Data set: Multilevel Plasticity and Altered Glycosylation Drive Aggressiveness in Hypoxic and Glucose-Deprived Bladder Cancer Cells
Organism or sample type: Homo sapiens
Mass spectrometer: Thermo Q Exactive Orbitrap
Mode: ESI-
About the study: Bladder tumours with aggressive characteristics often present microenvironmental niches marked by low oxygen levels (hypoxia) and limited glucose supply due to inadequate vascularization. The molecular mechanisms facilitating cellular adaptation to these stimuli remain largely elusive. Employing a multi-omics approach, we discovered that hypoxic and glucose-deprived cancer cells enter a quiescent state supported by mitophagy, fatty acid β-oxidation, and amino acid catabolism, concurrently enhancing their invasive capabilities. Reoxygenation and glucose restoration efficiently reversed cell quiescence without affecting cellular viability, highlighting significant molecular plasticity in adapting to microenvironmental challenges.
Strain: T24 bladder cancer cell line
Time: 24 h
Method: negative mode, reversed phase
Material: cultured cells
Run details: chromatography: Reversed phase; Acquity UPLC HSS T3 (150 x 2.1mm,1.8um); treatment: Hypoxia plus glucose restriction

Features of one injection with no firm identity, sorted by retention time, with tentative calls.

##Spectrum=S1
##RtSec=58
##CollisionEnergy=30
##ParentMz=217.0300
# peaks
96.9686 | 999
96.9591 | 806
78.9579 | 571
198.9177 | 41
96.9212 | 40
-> Likely inorganic or metal-containing ion. The spectrum may be mixed.

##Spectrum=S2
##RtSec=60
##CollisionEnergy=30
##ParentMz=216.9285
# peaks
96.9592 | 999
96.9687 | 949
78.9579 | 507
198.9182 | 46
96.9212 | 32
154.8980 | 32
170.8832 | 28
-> Likely inorganic or metal-containing ion. The spectrum may be mixed.

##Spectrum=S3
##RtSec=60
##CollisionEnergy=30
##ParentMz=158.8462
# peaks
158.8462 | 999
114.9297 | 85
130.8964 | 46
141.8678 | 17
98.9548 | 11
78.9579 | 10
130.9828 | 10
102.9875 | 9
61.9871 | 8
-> Likely inorganic or metal-containing ion.
